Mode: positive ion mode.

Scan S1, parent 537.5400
M (5-20%): 254.251 [C16H32NO+]	310.314 [C20H40NO+]	271.278 [C16H35N2O+]	327.341 [C20H43N2O+]
S (20-50%): 299.309 [C18H39N2O+]	281.299 [C18H37N2+]
VS (>50%): 282.283 [C18H36NO+]
Interpretation: Ion C34H69N2O2+, likely [M+H]+ of C34H68N2O2; structure open. Likely class: Fatty Acyls. Estimated probability 0.99. It comes off at 61.0 min.
Possible structures for C34H68N2O2 [M+H]+ (probability): 0.30 N-[2-(hexadecanoylamino)ethyl]hexadecanamide, CCCCCCCCCCCCCCCC(=O)NCCNC(=O)CCCCCCCCCCCCCCC; 0.04 CCCCCCCCCCCCCCCCCC(=O)NCCNC(=O)CCCCCCCCCCCCC (in silico); 0.66 not listed

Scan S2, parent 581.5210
M (5-20%): 391.398 [C27H51O+]	109.102 [C8H13+]	95.087 [C7H11+]	97.102 [C7H13+]	525.186	437.403 [C28H53O3+]	123.118 [C9H15+]	135.118 [C10H15+]
S (20-50%): 491.451 [C32H59O3+]	401.382	417.377
VS (>50%): 419.393 [C28H51O2+]	455.414 [C28H55O4+]	509.462 [C32H61O4+]
Interpretation: Ion formula probably C36H69O5+. Estimated probability 0.65. It comes off at 61.1 min.

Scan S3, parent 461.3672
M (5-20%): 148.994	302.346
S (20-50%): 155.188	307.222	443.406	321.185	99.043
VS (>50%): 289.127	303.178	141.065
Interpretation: Ion formula probably C29H49O4+. A better scan would help confirm this. Some main peaks are unassigned, so the spectrum may be mixed. It comes off at 61.2 min.

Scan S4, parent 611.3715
M (5-20%): 443.182 [C28H28O3P+]
S (20-50%): 555.308 [C36H44O3P+]
VS (>50%): 499.245 [C32H36O3P+]
Interpretation: Ion formula probably C40H52O3P+. Estimated probability 0.66. It comes off at 61.2 min.
Possible structures for C40H51O3P [M+H]+ (probability): 0.10 CC(C)(C)c1ccc(OP(Oc2ccc(-c3ccccc3)cc2)Oc2ccc(C(C)(C)C)cc2C(C)(C)C)c(C(C)(C)C)c1 (in silico); 0.90 not listed

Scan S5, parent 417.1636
W (<5%): 215.086
M (5-20%): 229.005	147.118 [C11H15+]	305.037 [C11H15O6P2+]	387.153 [C18H29O5P2+]	331.089 [C14H21O5P2+]	210.994
S (20-50%): 361.100 [C15H23O6P2+]	165.033	147.022 [C5H8O3P+]
VS (>50%): 417.163 [C19H31O6P2+ precursor]	117.011
Interpretation: [M+H]+ of C19H30O6P2; a weak lead is CC(C)(C)c1ccc(OP2OCC3(COP(O)OC3)CO2)c(C(C)(C)C)c1 or something close to it. Estimated probability 0.52. It comes off at 61.2 min.
Possible structures for C19H30O6P2 [M+H]+ (probability): 0.35 CC(C)(C)c1ccc(OP2OCC3(COP(O)OC3)CO2)c(C(C)(C)C)c1; 0.03 CC(C)(C)c1cccc(C(C)(C)C)c1OP1OCC2(COP(O)OC2)CO1 (in silico); 0.62 not listed

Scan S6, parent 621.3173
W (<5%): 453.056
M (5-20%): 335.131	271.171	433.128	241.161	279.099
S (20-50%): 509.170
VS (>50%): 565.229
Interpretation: Composition C33H51O7P2+; not identified further. A better scan would help confirm this. Some main peaks are unassigned, so the spectrum may be mixed. It comes off at 61.4 min.

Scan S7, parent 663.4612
M (5-20%): 439.208 [C26H32O4P+]
S (20-50%): 607.398 [C38H56O4P+]
VS (>50%): 495.272 [C30H40O4P+]	551.335 [C34H48O4P+]
Interpretation: [M+H]+ of C42H63O4P, probably Tris(2,4-di-tert-butylphenyl)phosphate, CC(C)(C)c1ccc(OP(=O)(Oc2ccc(C(C)(C)C)cc2C(C)(C)C)Oc2ccc(C(C)(C)C)cc2C(C)(C)C)c(C(C)(C)C)c1. Estimated probability 0.80. It comes off at 61.4 min.
Possible structures for C42H63O4P [M+H]+ (probability): 0.80 Tris(2,4-di-tert-butylphenyl)phosphate, CC(C)(C)c1ccc(OP(=O)(Oc2ccc(C(C)(C)C)cc2C(C)(C)C)Oc2ccc(C(C)(C)C)cc2C(C)(C)C)c(C(C)(C)C)c1; 0.04 tris(3,5-ditert-butylphenyl) phosphate, CC(C)(C)c1cc(OP(=O)(Oc2cc(C(C)(C)C)cc(C(C)(C)C)c2)Oc2cc(C(C)(C)C)cc(C(C)(C)C)c2)cc(C(C)(C)C)c1; 0.16 not listed

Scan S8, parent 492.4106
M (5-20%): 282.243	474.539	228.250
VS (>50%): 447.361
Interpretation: Ion formula probably C30H54NO4+. Another ion of the same compound would help confirm this. Some main peaks are unassigned, so the spectrum may be mixed. It comes off at 61.4 min.

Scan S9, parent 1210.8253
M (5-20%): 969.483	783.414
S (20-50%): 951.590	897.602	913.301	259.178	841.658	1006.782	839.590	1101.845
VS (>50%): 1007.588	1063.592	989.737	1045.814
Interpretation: Ion formula probably C61H109N11NaO12+. A better scan would help confirm this. Estimated probability 0.74. It comes off at 61.5 min.

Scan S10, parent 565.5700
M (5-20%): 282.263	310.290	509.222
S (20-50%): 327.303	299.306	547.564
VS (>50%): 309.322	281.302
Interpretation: Composition C36H73N2O2+; not identified further. A better scan would help confirm this. Some main peaks are unassigned, so the spectrum may be mixed. It comes off at 61.6 min.

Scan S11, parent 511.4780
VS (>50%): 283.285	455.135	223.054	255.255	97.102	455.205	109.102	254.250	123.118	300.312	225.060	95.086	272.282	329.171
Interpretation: Ion formula probably C32H63O4+. It comes off at 61.6 min.

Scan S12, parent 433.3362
M (5-20%): 321.032	135.118 [C10H15+]	137.134 [C10H17+]
S (20-50%): 109.102 [C8H13+]	123.118 [C9H15+]	147.118 [C11H15+]	97.102 [C7H13+]	98.985	377.095	121.103 [C9H13+]	111.118 [C8H15+]
VS (>50%): 149.025 [C8H5O3+]	95.087 [C7H11+]	245.000
Interpretation: Ion formula probably C27H45O4+. Estimated probability 0.51. It comes off at 61.7 min.

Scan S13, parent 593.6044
M (5-20%): 327.341 [C20H43N2O+]	309.330 [C20H41N2+]
VS (>50%): 310.314 [C20H40NO+]
Interpretation: Likely CCCCCCCCCCCCCCCCCC(=O)NCCNC(=O)CCCCCCCCCCCCCCCCC or a close isomer (C38H76N2O2, [M+H]+). Estimated probability 0.75. It comes off at 61.7 min.
Possible structures for C38H76N2O2 [M+H]+ (probability): 0.75 CCCCCCCCCCCCCCCCCC(=O)NCCNC(=O)CCCCCCCCCCCCCCCCC; 0.25 not listed

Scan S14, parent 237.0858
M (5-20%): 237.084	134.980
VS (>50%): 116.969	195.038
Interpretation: Probably not a sample metabolite as such: calcium adduct ion, CaC8H21O3S+. Estimated probability 0.93. It comes off at 61.8 min.

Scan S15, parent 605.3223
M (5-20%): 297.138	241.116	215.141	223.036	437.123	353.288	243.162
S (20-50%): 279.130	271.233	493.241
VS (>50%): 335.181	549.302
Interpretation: [M+H]+ of C33H50O6P2; a weak lead is Bis (2,4-di-tert-butylphenyl) pentaerythritol diphosphite, CC(C)(C)c1ccc(OP2OCC3(CO2)COP(Oc2ccc(C(C)(C)C)cc2C(C)(C)C)OC3)c(C(C)(C)C)c1 or something close to it. A better scan would help confirm this. Estimated probability 0.65. It comes off at 61.8 min.
Possible structures for C33H50O6P2 [M+H]+ (probability): 0.21 Bis (2,4-di-tert-butylphenyl) pentaerythritol diphosphite, CC(C)(C)c1ccc(OP2OCC3(CO2)COP(Oc2ccc(C(C)(C)C)cc2C(C)(C)C)OC3)c(C(C)(C)C)c1; 0.03 CC(C)(C)c1cccc(C(C)(C)C)c1OP1OCC2(CO1)COP(Oc1c(C(C)(C)C)cccc1C(C)(C)C)OC2; 0.03 CC(C)Cc1ccc(OP2OCC3(COP(Oc4ccc(C(C)(C)C)cc4CC(C)C)OC3)CO2)c(C(C)(C)C)c1; 0.73 not listed

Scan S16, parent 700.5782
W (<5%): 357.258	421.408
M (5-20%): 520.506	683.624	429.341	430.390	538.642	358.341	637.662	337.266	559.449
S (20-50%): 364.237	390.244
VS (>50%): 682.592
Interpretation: Ion formula probably C40H78NO8+. Some main peaks are unassigned, so the spectrum may be mixed. It comes off at 61.9 min.

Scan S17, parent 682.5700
W (<5%): 490.568
M (5-20%): 504.548
S (20-50%): 520.531
VS (>50%): 502.544 [C35H68N+]	264.267
Interpretation: Probably HexCer 34:1;O2, C40H77NO8, as [M+H-H2O]+. Estimated probability 0.70. It comes off at 62.0 min.

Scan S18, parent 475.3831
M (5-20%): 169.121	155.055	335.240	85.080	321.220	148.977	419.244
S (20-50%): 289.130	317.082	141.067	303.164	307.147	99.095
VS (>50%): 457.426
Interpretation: Ion formula probably C30H51O4+. A better scan would help confirm this. Some main peaks are unassigned, so the spectrum may be mixed. It comes off at 62.0 min.

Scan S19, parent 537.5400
M (5-20%): 537.543 [C34H69N2O2+ precursor]	254.251 [C16H32NO+]	271.278 [C16H35N2O+]	310.314 [C20H40NO+]	327.340 [C20H43N2O+]	253.267 [C16H33N2+]	309.330 [C20H41N2+]
S (20-50%): 281.298 [C18H37N2+]
VS (>50%): 282.282 [C18H36NO+]	299.309 [C18H39N2O+]
Interpretation: Ion C34H69N2O2+, likely [M+H]+ of C34H68N2O2; structure open. Likely class: Fatty Acyls. Estimated probability 0.98. It comes off at 62.0 min.
Possible structures for C34H68N2O2 [M+H]+ (probability): 0.30 N-[2-(hexadecanoylamino)ethyl]hexadecanamide, CCCCCCCCCCCCCCCC(=O)NCCNC(=O)CCCCCCCCCCCCCCC; 0.04 CCCCCCCCCCCCCCCCCC(=O)NCCNC(=O)CCCCCCCCCCCCC (in silico); 0.66 not listed

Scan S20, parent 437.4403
M (5-20%): 137.134 [C10H17+]	135.118 [C10H15+]	121.102 [C9H13+]	149.134 [C11H17+]	151.150 [C11H19+]	125.134 [C9H17+]	107.087 [C8H11+]	163.150 [C12H19+]
S (20-50%): 95.087 [C7H11+]	97.102 [C7H13+]	109.102 [C8H13+]	123.118 [C9H15+]	111.118 [C8H15+]
VS (>50%): 437.439 [C29H57O2+ precursor]
Interpretation: Ion C29H57O2+, likely [M+H]+ of C29H56O2; structure open. Estimated probability 0.84. It comes off at 62.0 min.

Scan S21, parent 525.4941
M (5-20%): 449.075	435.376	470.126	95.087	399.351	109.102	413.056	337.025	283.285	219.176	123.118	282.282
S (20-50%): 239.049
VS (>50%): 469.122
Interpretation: Not annotated. It comes off at 62.1 min.

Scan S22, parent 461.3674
W (<5%): 167.953	443.658
M (5-20%): 109.103 [C8H13+]	123.118 [C9H15+]	121.102 [C9H13+]	310.316	97.102 [C7H13+]	135.119 [C10H15+]	137.133 [C10H17+]	149.133 [C11H17+]	122.156
S (20-50%): 95.087 [C7H11+]
VS (>50%): 149.025 [C8H5O3+]
Interpretation: Ion C29H49O4+, likely [M+H]+ of C29H48O4; structure open. Estimated probability 0.88. It comes off at 62.3 min.
Possible structures for C29H48O4 [M+H]+ (probability): 0.19 1-O-decyl 2-O-undecyl benzene-1,2-dicarboxylate, CCCCCCCCCCCOC(=O)c1ccccc1C(=O)OCCCCCCCCCC; 0.07 2-henicosoxycarbonylbenzoic acid, CCCCCCCCCCCCCCCCCCCCCOC(=O)c1ccccc1C(=O)O; 0.03 1-O-decyl 2-O-(9-methyldecyl) benzene-1,2-dicarboxylate, CCCCCCCCCCOC(=O)c1ccccc1C(=O)OCCCCCCCCC(C)C; 0.71 not listed

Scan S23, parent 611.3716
M (5-20%): 443.182 [C28H28O3P+]
S (20-50%): 555.308 [C36H44O3P+]
VS (>50%): 499.245 [C32H36O3P+]
Interpretation: Ion formula probably C40H52O3P+. Likely class: Benzene and substituted derivatives. Estimated probability 0.66. It comes off at 62.3 min.
Possible structures for C40H51O3P [M+H]+ (probability): 0.10 CC(C)(C)c1ccc(OP(Oc2ccc(-c3ccccc3)cc2)Oc2ccc(C(C)(C)C)cc2C(C)(C)C)c(C(C)(C)C)c1 (in silico); 0.90 not listed

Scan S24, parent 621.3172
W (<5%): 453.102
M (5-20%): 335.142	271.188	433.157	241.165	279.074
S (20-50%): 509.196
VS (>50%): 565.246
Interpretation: Composition C33H51O7P2+; not identified further. A better scan would help confirm this. It comes off at 62.4 min.

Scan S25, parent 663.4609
M (5-20%): 439.208 [C26H32O4P+]
S (20-50%): 607.397 [C38H56O4P+]
VS (>50%): 495.272 [C30H40O4P+]	551.334 [C34H48O4P+]
Interpretation: [M+H]+ of C42H63O4P, probably Tris(2,4-di-tert-butylphenyl)phosphate, CC(C)(C)c1ccc(OP(=O)(Oc2ccc(C(C)(C)C)cc2C(C)(C)C)Oc2ccc(C(C)(C)C)cc2C(C)(C)C)c(C(C)(C)C)c1. Estimated probability 0.80. It comes off at 62.4 min.
Possible structures for C42H63O4P [M+H]+ (probability): 0.80 Tris(2,4-di-tert-butylphenyl)phosphate, CC(C)(C)c1ccc(OP(=O)(Oc2ccc(C(C)(C)C)cc2C(C)(C)C)Oc2ccc(C(C)(C)C)cc2C(C)(C)C)c(C(C)(C)C)c1; 0.04 tris(3,5-ditert-butylphenyl) phosphate, CC(C)(C)c1cc(OP(=O)(Oc2cc(C(C)(C)C)cc(C(C)(C)C)c2)Oc2cc(C(C)(C)C)cc(C(C)(C)C)c2)cc(C(C)(C)C)c1; 0.16 not listed

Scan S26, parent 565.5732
M (5-20%): 565.573 [C36H73N2O2+ precursor]
S (20-50%): 281.298 [C18H37N2+]	309.330 [C20H41N2+]
VS (>50%): 310.314 [C20H40NO+]	282.282 [C18H36NO+]	299.309 [C18H39N2O+]	327.341 [C20H43N2O+]
Interpretation: Likely N-[2-(hexadecanoylamino)ethyl]octadecanamide, CCCCCCCCCCCCCCCCCC(=O)NCCNC(=O)CCCCCCCCCCCCCCC or a close isomer (C36H72N2O2, [M+H]+). Likely class: Fatty Acyls. Estimated probability 0.73. It comes off at 62.6 min.
Possible structures for C36H72N2O2 [M+H]+ (probability): 0.73 N-[2-(hexadecanoylamino)ethyl]octadecanamide, CCCCCCCCCCCCCCCCCC(=O)NCCNC(=O)CCCCCCCCCCCCCCC; 0.27 not listed

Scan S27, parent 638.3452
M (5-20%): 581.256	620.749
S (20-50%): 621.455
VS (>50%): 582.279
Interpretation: Precursor loses C4H8 to 582.279. Ranked ion formulas (unconfirmed): C29H52NO14+, score 0.11. It comes off at 62.6 min.

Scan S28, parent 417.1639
W (<5%): 199.048	181.037
M (5-20%): 229.005	147.118 [C11H15+]	305.037 [C11H15O6P2+]	331.090 [C14H21O5P2+]	387.153 [C18H29O5P2+]	210.994
S (20-50%): 361.101 [C15H23O6P2+]	165.033	147.022 [C5H8O3P+]
VS (>50%): 417.164 [C19H31O6P2+ precursor]	117.011
Interpretation: [M+H]+ of C19H30O6P2; a weak lead is CC(C)(C)c1ccc(OP2OCC3(COP(O)OC3)CO2)c(C(C)(C)C)c1 or something close to it. Estimated probability 0.52. It comes off at 62.7 min.
Possible structures for C19H30O6P2 [M+H]+ (probability): 0.35 CC(C)(C)c1ccc(OP2OCC3(COP(O)OC3)CO2)c(C(C)(C)C)c1; 0.03 CC(C)(C)c1cccc(C(C)(C)C)c1OP1OCC2(COP(O)OC2)CO1 (in silico); 0.62 not listed

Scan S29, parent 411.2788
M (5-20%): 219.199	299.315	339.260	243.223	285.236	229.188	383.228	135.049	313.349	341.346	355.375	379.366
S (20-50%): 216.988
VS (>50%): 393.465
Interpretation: Ion formula probably C23H39O6+. A better scan would help confirm this. It comes off at 62.8 min.

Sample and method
Species: Mus musculus
Acquired on: LTQ Orbitrap Velos
Preparation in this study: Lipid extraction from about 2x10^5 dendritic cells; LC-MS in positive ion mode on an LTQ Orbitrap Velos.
Sample: treatment: West Nile virus wild type (WNV-NY); material: dendritic cells; time: 4 h; method: lipidomics, positive mode, LTQ Orbitrap Velos
Study: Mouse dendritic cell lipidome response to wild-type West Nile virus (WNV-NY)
